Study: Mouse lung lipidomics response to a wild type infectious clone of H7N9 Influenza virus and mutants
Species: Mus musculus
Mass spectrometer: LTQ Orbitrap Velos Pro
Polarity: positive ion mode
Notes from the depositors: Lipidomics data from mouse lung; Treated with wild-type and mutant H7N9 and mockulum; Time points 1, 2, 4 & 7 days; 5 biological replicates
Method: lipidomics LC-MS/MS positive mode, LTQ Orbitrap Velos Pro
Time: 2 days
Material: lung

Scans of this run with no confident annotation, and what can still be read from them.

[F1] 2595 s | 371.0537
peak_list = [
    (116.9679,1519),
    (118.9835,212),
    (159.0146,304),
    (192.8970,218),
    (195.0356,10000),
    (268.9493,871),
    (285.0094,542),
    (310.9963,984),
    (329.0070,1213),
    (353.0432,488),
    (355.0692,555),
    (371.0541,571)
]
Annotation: Reads as metal adduct ion. A better scan would help confirm this. Confidence 0.76.

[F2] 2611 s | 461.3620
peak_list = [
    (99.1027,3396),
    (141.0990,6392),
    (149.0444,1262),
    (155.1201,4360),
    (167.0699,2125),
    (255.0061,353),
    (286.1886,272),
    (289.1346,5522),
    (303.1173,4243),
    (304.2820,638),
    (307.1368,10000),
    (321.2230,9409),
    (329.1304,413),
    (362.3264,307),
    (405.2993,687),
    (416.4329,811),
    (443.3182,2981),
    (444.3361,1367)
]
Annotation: Composition C29H49O4+; not identified further. A better scan would help confirm this. Some main peaks are unassigned, so the spectrum may be mixed.

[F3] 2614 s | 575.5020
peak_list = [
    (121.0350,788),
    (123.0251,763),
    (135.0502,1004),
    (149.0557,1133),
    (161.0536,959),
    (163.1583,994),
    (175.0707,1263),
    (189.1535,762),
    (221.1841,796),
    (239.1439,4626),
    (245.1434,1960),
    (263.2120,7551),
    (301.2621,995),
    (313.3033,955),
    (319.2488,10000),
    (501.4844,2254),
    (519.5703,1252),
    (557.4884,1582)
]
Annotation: Composition C37H67O4+; not identified further. A better scan would help confirm this.

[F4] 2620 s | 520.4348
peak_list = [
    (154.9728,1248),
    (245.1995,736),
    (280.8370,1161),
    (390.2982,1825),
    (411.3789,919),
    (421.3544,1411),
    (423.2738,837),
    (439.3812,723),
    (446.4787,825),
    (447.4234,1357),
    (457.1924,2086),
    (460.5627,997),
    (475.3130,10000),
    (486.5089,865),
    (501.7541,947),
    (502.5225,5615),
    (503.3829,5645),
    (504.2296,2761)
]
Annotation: Tentative composition C32H58NO4+. Some main peaks are unassigned, so the spectrum may be mixed.

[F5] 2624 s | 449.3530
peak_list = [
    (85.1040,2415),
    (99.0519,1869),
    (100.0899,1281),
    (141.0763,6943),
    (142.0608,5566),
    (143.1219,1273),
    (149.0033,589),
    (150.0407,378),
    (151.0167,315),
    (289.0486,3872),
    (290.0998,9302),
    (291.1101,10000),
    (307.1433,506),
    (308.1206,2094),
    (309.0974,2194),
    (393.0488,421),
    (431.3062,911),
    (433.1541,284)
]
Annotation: By mass alone: 142.0608 C5H8N3O2+, 141.0763 C5H9N4O+.

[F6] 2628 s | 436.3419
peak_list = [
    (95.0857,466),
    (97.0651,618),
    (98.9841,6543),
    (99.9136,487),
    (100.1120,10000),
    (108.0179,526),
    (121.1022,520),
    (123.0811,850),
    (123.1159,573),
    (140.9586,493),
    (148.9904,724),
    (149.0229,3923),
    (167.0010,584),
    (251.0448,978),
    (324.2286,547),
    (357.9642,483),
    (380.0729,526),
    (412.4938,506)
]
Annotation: By mass alone: 123.0811 C8H11O+, 100.1120 C6H14N+, 97.0651 C6H9O+.

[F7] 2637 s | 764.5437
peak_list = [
    (184.0779,804),
    (364.3430,509),
    (401.3495,2671),
    (426.2919,427),
    (494.4540,883),
    (578.6472,430),
    (579.5679,10000,"C38H75O3+"),
    (621.7301,428),
    (623.6011,6167),
    (665.5000,475),
    (701.7751,676),
    (704.7981,438),
    (706.6492,433),
    (719.5078,668),
    (721.5076,408),
    (729.3717,679),
    (746.6281,6328),
    (747.5039,472)
]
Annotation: Tentative composition C40H79NO10P+. A better scan would help confirm this. Confidence 0.74.

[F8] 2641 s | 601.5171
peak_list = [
    (93.0699,1970,"C7H9+"),
    (95.0856,7012,"C7H11+"),
    (97.1013,1995,"C7H13+"),
    (107.0856,2092,"C8H11+"),
    (109.1012,4324,"C8H13+"),
    (111.1168,1139,"C8H15+"),
    (119.0854,887,"C9H11+"),
    (121.1012,3826,"C9H13+"),
    (123.1168,2537,"C9H15+"),
    (133.1012,1055,"C10H13+"),
    (135.1168,3457,"C10H15+"),
    (137.1324,1171,"C10H17+"),
    (149.1324,1702,"C11H17+"),
    (163.1481,1318,"C12H19+"),
    (247.2420,889,"C18H31+"),
    (263.2368,1648,"C18H31O+"),
    (265.2523,2152,"C18H33O+"),
    (601.5185,10000,"C39H69O4+ (precursor)")
]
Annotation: Ion C39H69O4+, likely [M+H-H2O]+ of C39H70O5; structure open. Confidence 0.84.

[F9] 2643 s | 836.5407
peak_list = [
    (91.0542,1141,"C7H7+"),
    (93.0700,810,"C7H9+"),
    (95.0856,1322,"C7H11+"),
    (105.0701,710,"C8H9+"),
    (109.1013,1067,"C8H13+"),
    (119.0854,885,"C9H11+"),
    (120.9660,880),
    (123.1166,718,"C9H15+"),
    (131.0854,1111,"C10H11+"),
    (133.1007,595,"C10H13+"),
    (145.1008,695,"C11H13+"),
    (184.0730,3125,"C5H15NO4P+"),
    (207.9977,4570),
    (341.3042,2039,"C21H41O3+"),
    (629.5501,801,"C41H73O4+"),
    (651.5327,10000),
    (748.4927,1537,"C42H71NO8P+ loss of C4H8O2"),
    (749.4972,1193)
]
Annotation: Composition C46H79NO10P+; not identified further. Likely class: Glycerophospholipids. Confidence 1.00.

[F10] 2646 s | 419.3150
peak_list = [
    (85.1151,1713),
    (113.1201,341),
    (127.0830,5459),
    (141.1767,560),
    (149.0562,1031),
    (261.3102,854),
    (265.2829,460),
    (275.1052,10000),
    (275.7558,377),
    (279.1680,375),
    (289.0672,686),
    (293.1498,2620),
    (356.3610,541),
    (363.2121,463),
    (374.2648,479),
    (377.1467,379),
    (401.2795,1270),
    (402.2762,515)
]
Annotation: Composition C26H43O4+; not identified further. A better scan would help confirm this. Some main peaks are unassigned, so the spectrum may be mixed.

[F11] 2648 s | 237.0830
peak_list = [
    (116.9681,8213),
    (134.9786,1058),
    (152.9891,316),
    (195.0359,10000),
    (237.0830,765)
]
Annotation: Reads as calcium adduct ion (CaC8H21O3S+). Confidence 0.93.

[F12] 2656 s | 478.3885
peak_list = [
    (95.0851,3518,"C7H11+"),
    (97.1005,2103,"C7H13+"),
    (100.1116,4092,"C6H14N+"),
    (109.1013,3669,"C8H13+"),
    (115.0736,2853),
    (123.1173,3288,"C9H15+"),
    (127.1110,4416,"C8H15O+"),
    (137.1336,3318),
    (149.0232,10000,"C8H5O3+"),
    (152.0855,1890),
    (154.1591,6160,"C10H20N+"),
    (155.1431,2610,"C10H19O+"),
    (156.1742,9322,"C10H22N+"),
    (172.1690,8605,"C10H22NO+"),
    (266.1223,2551),
    (398.7907,2050),
    (460.3420,9995),
    (475.6950,2220)
]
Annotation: Tentative composition C29H52NO4+. A better scan would help confirm this. Confidence 0.76.

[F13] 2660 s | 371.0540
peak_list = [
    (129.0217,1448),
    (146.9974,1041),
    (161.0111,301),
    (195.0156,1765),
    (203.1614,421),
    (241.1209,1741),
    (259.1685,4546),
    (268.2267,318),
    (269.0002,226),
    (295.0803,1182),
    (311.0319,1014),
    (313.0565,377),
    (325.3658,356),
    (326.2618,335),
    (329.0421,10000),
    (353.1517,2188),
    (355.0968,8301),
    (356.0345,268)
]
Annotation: Reads as metal adduct ion. A better scan would help confirm this. Confidence 0.76.

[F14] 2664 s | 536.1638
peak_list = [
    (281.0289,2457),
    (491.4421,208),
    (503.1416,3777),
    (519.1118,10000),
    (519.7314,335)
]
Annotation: Reads as siloxane background ion. A better scan would help confirm this. Confidence 0.93.

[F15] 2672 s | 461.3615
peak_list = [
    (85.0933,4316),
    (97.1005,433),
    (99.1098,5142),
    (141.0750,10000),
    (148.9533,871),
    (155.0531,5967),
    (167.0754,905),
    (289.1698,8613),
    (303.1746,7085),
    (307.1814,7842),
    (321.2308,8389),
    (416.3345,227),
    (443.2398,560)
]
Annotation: Tentative composition C29H49O4+. Another ion of the same compound would help confirm this. Some main peaks are unassigned, so the spectrum may be mixed.

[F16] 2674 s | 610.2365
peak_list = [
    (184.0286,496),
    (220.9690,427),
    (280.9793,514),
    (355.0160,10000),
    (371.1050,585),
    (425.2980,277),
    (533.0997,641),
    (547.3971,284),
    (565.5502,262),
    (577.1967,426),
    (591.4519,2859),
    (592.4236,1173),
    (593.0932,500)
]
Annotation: Reads as siloxane background ion. A better scan would help confirm this. Confidence 0.93.

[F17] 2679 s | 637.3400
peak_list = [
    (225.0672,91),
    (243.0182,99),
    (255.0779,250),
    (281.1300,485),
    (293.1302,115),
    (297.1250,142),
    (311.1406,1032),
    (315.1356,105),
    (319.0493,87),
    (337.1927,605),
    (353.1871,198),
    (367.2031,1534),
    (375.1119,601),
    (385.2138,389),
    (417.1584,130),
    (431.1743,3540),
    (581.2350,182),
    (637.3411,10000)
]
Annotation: Ranked ion formulas (unconfirmed): C34H55O7P2+ (score 0.35, explains 94%).

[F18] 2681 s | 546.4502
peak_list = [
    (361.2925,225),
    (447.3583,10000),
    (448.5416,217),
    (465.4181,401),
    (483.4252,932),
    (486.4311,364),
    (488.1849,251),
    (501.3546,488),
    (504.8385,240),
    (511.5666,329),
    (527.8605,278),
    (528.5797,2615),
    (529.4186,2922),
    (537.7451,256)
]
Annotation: Tentative composition C34H60NO4+.

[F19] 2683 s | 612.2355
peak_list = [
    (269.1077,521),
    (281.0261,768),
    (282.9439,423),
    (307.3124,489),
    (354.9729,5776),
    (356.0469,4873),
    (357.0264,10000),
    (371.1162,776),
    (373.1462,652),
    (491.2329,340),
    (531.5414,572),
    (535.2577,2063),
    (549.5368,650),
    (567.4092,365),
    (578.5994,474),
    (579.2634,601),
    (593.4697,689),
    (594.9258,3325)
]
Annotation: Reads as siloxane background ion. A better scan would help confirm this. Confidence 0.93.

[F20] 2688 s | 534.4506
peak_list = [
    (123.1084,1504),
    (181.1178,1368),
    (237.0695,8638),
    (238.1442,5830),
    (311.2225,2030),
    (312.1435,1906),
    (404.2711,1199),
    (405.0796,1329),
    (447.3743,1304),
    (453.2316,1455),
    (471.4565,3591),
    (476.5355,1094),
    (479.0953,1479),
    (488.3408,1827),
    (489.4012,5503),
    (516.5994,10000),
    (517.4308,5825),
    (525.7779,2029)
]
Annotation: Tentative composition C33H60NO4+.

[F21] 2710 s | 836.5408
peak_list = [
    (91.0542,1418,"C7H7+"),
    (93.0699,999,"C7H9+"),
    (95.0854,1826,"C7H11+"),
    (105.0698,886,"C8H9+"),
    (107.0853,830,"C8H11+"),
    (109.1012,1594,"C8H13+"),
    (117.0696,1024,"C9H9+"),
    (119.0854,1039,"C9H11+"),
    (120.9660,906),
    (131.0853,1362,"C10H11+"),
    (184.0731,4509,"C5H15NO4P+"),
    (207.9975,6094),
    (341.3042,2201,"C21H41O3+"),
    (629.5475,928,"C41H73O4+"),
    (651.5321,10000),
    (652.5995,1166,"C44H78NO2+"),
    (748.4923,1703,"C42H71NO8P+ loss of C4H8O2"),
    (749.5017,1274)
]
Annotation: Composition C46H79NO10P+; not identified further. Likely class: Glycerophospholipids. Confidence 1.00.

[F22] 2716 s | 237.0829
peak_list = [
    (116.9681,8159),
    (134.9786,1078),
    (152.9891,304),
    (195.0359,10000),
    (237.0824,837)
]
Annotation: Reads as calcium adduct ion (CaC8H21O3S+). Confidence 0.93.

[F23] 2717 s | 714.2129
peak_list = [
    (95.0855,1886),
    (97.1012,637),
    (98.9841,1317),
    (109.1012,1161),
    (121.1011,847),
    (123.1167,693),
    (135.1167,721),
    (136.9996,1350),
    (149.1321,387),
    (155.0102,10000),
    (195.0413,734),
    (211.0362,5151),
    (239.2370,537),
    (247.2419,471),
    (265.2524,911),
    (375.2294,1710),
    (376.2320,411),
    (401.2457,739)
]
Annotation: By mass alone: 135.1167 C10H15+, 123.1167 C9H15+, 121.1011 C9H13+, 109.1012 C8H13+, 97.1012 C7H13+, 95.0855 C7H11+. Ranked ion formulas (unconfirmed): C31H41NO16P+ (score 0.13, explains 100%).

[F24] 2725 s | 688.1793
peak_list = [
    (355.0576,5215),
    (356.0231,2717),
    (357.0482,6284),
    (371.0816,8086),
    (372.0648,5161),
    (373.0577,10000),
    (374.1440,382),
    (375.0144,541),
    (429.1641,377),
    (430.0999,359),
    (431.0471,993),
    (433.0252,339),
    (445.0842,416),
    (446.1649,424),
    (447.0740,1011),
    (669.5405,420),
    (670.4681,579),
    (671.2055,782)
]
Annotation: Reads as siloxane background ion. A better scan would help confirm this. Confidence 0.93.

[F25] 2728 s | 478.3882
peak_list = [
    (97.0651,7383,"C6H9O+"),
    (99.0437,3761,"C5H7O2+"),
    (100.1119,8576,"C6H14N+"),
    (109.0653,3514,"C7H9O+"),
    (109.1005,3352,"C8H13+"),
    (113.0864,3006),
    (123.0811,4012,"C8H11O+"),
    (130.0067,2821),
    (149.0233,10000,"C8H5O3+"),
    (154.1589,4292,"C10H20N+"),
    (156.1741,5638,"C10H22N+"),
    (220.8235,3070),
    (261.9463,3049),
    (276.7175,3183),
    (343.3508,3854),
    (377.9609,3284),
    (395.7049,2996),
    (460.3411,6613)
]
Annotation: Tentative composition C29H52NO4+. Confidence 0.81.
